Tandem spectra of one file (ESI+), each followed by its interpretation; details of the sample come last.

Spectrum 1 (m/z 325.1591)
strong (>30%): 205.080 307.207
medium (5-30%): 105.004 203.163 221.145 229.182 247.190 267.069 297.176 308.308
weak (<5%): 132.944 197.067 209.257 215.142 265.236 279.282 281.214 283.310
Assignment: Ion formula C24H21O+; adduct and structure open. This scan alone may not settle the call. Much of the strong signal is not assigned to this ion. It comes off at 12.2 min.

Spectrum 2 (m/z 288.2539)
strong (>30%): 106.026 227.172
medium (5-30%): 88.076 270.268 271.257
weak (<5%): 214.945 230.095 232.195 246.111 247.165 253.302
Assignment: Ion formula C16H34NO3+; adduct and structure open. This scan alone may not settle the call. Much of the strong signal is not assigned to this ion. It comes off at 12.3 min.

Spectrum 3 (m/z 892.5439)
strong (>30%): 105.070 [C8H9+] 133.086 225.127 [C16H17O+]
medium (5-30%): 121.065 [C8H9O+] 131.070 [C6H11O3+] 131.086 [C10H11+] 147.081 [C10H11O+] 149.096 [C10H13O+] 175.095 177.112 249.127 [C18H17O+] 251.144 [C18H19O+] 269.152 [C18H21O2+] 327.173 373.217 [C26H29O2+] 789.091
weak (<5%): 285.915 366.984
Assignment: Ion formula probably C48H78NO14+. It comes off at 12.3 min.
Candidates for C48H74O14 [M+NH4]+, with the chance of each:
CC(c1ccccc1)c1ccc(OCCOCCOCCOCCOCCOCCOCCOCCOCCOCCOCCOCCOCCO)c(C(C)c2ccccc2)c1: 0.23
something else: 0.77

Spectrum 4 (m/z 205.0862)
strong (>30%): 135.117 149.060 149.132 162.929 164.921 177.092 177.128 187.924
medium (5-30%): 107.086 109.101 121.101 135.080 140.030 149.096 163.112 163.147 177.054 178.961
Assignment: Ion formula probably C12H13O3+. This spectrum alone may not be enough to confirm it. It comes off at 12.3 min.

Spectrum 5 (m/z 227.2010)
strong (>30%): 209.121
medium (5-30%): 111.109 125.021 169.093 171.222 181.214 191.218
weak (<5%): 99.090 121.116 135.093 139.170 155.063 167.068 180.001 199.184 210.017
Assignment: Ion formula C14H27O2+; adduct and structure open. This scan alone may not settle the call. Much of the strong signal is not assigned to this ion. It comes off at 12.4 min.

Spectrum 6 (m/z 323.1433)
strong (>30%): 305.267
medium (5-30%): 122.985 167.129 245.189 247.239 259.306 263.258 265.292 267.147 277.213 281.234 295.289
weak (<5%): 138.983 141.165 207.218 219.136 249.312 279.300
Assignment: Ion formula C24H19O+; adduct and structure open. This scan alone may not settle the call. Much of the strong signal is not assigned to this ion. It comes off at 12.4 min.

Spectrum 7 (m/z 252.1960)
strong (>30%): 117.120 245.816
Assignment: Ion formula probably C15H26NO2+. This scan alone may not settle the call. It comes off at 12.4 min.

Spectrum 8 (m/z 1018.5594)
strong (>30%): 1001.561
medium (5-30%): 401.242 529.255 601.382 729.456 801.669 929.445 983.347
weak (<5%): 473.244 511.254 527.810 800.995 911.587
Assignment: Ion formula probably C50H84NO20+. This scan alone may not settle the call. It comes off at 12.5 min.

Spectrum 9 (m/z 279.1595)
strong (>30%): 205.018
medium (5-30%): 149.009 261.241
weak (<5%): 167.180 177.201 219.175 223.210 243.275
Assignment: Ion formula C16H23O4+; adduct and structure open. This scan alone may not settle the call. Much of the strong signal is not assigned to this ion. It comes off at 12.6 min.

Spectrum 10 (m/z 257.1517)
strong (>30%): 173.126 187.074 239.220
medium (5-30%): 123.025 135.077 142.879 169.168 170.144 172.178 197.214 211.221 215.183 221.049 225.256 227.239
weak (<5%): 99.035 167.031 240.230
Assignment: Ion formula C15H22NaO2+; adduct and structure open. Another ion of the same compound would help confirm this. Much of the strong signal is not assigned to this ion. It comes off at 12.7 min.

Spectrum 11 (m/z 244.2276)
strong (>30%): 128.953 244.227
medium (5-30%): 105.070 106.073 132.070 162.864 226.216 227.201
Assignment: Ion formula C14H30NO2+; adduct and structure open. It comes off at 12.7 min.

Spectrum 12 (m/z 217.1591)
strong (>30%): 217.159 [C15H21O+ precursor]
medium (5-30%): 155.070 161.096 [C11H13O+] 173.081 175.112 [C12H15O+] 189.164 [C14H21+]
weak (<5%): 111.044 114.092 119.086 [C9H11+] 133.101 [C10H13+] 147.081 [C10H11O+] 147.117 [C11H15+] 158.013 161.132 [C12H17+] 175.149 189.128 [C13H17O+] 199.098 199.148 [C15H19+]
Assignment: Ion formula C15H21O+; adduct and structure open. It comes off at 12.8 min.

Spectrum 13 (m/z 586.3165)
strong (>30%): 135.080 [C9H11O+] 285.149 [C18H21O3+] 325.180 [C21H25O3+] 569.290 [C36H41O6+]
medium (5-30%): 133.065 [C9H9O+] 173.096 [C12H13O+] 191.107 [C12H15O2+] 419.219
weak (<5%): 97.947 177.876 459.711
Assignment: [M+NH4]+ of C36H40O6; a weak lead is CC(C)(c1ccc(O)cc1)c1ccc(OCC(O)COc2ccc(C(C)(C)c3ccc(OCC4CO4)cc3)cc2)cc1 or something close to it. It comes off at 12.9 min.
Candidates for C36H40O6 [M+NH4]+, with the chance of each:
CC(C)(c1ccc(O)cc1)c1ccc(OCC(O)COc2ccc(C(C)(C)c3ccc(OCC4CO4)cc3)cc2)cc1: 0.39
CC1(C)c2ccc(cc2)OCC(O)COc2ccc(cc2)C(C)(C)c2ccc(cc2)OCC(O)COc2ccc1cc2: 0.32
something else: 0.29

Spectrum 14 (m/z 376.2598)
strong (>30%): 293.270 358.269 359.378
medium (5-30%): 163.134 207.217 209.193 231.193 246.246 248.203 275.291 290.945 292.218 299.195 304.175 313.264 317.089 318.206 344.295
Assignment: Ion formula C21H34N3O3+; adduct and structure open. This scan alone may not settle the call. Much of the strong signal is not assigned to this ion. It comes off at 12.9 min.

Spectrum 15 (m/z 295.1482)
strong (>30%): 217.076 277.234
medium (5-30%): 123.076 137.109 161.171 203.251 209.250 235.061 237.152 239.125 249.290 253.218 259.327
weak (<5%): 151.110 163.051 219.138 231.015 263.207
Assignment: Ion formula probably C23H19+. This scan alone may not settle the call. Much of the strong signal is not assigned to this ion. It comes off at 13.0 min.

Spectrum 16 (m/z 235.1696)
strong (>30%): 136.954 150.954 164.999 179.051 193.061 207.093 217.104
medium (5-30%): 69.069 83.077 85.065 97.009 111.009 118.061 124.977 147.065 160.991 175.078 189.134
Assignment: Ion formula C15H23O2+; adduct and structure open. This scan alone may not settle the call. Much of the strong signal is not assigned to this ion. It comes off at 13.1 min.

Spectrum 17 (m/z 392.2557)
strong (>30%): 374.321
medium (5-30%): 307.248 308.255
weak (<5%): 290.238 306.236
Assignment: Ion formula probably C21H34N3O4+. This scan alone may not settle the call. Much of the strong signal is not assigned to this ion. It comes off at 13.1 min.

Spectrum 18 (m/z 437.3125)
strong (>30%): 308.197 [C16H26N3O3+] 374.244 [C21H32N3O3+] 392.254 [C21H34N3O4+]
medium (5-30%): 385.311 402.337
weak (<5%): 384.327 403.321
Assignment: Ion formula probably C23H41N4O4+. It comes off at 13.1 min.

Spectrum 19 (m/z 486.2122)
strong (>30%): 235.096 [C13H15O4+] 401.123 [C21H21O8+] 469.185 [C26H29O8+]
medium (5-30%): 149.023 [C8H5O3+] 199.074 [C13H11O2+] 217.086 [C13H13O3+] 383.112 [C21H19O7+]
weak (<5%): 106.909 171.952 202.983 422.394 441.670 474.265 483.756
Assignment: Likely formula C26H28O8 ([M+NH4]+, ion C26H32NO8+). It comes off at 13.2 min.
Candidates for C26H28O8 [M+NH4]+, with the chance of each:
CC1(C)COC(=O)c2cccc(c2)C(=O)OCC(C)(C)COC(=O)c2cccc(c2)C(=O)OC1: 0.17
CC1(C)COC(=O)c2ccc(cc2)C(=O)OCC(C)(C)COC(=O)c2ccc(cc2)C(=O)OC1: 0.16
O=C1OCCCCCOC(=O)c2ccc(cc2)C(=O)OCCCCCOC(=O)c2ccc1cc2: 0.15
CC1(C)COC(=O)c2ccccc2C(=O)OCC(C)(C)COC(=O)c2ccccc2C(=O)OC1: 0.04
something else: 0.48

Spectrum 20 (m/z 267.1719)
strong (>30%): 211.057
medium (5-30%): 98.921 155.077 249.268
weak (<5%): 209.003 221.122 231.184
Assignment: Ion formula probably C12H28O4P+. Much of the strong signal is not assigned to this ion. It comes off at 13.3 min.

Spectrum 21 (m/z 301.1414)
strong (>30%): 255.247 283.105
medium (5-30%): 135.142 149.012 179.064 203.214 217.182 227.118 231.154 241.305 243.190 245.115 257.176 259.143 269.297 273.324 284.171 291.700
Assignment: Ion formula probably C16H22NaO4+. This scan alone may not settle the call. Much of the strong signal is not assigned to this ion. It comes off at 13.3 min.

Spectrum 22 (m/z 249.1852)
strong (>30%): 249.185 [C16H25O2+ precursor]
medium (5-30%): 118.078 [C9H10+•] 132.138 135.081 [C9H11O+] 151.075 [C9H11O2+] 160.125 [C12H16+•] 161.096 [C11H13O+] 165.091 [C10H13O2+] 175.112 [C12H15O+] 179.107 [C11H15O2+] 193.123 [C12H17O2+] 231.174 [C16H23O+]
weak (<5%): 109.101 [C8H13+] 111.117 [C8H15+] 118.123 133.102 [C10H13+] 203.179 [C15H23+] 207.136
Assignment: Likely formula C16H24O2 ([M+H]+, ion C16H25O2+). It comes off at 13.3 min.

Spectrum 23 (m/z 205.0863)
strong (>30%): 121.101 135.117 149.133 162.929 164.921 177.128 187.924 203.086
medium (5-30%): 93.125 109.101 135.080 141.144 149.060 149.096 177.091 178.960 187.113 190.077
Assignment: Ion formula probably C12H13O3+. This scan alone may not settle the call. It comes off at 13.3 min.

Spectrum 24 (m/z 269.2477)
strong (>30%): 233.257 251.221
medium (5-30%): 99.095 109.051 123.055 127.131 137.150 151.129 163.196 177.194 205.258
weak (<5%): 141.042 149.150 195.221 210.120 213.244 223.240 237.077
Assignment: Ion formula C17H33O2+; adduct and structure open. This scan alone may not settle the call. Much of the strong signal is not assigned to this ion. It comes off at 13.4 min.

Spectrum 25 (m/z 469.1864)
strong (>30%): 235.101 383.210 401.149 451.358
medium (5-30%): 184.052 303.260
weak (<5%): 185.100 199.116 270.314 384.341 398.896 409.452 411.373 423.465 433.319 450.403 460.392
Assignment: Ion formula probably C26H29O8+. This scan alone may not settle the call. Much of the strong signal is not assigned to this ion. It comes off at 13.5 min.

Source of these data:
Organism: Homo sapiens
Instrument: LTQ Orbitrap Velos
Material: primary lung fibroblasts
Treatment: icMERS-CoV infection
Time: 24 h
Method: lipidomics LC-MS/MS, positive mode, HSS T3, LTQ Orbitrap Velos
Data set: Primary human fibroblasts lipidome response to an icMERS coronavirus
